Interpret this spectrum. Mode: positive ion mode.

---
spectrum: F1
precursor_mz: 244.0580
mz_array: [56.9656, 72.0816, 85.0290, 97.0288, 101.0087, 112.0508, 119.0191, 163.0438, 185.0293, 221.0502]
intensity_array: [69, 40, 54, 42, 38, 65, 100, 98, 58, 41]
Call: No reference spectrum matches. Formula: undetermined. Fragments with one fitting formula: 112.0508 C4H6N3O+, 97.0288 C5H5O2+, 85.0290 C4H5O2+. Collision energy 27.5.

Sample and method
Source given for the study: Cinnamomum camphora
Instrument: Q Exactive
Study: Reference metabolome of Cinnamomum camphora, several tissues, redundant spectra removed
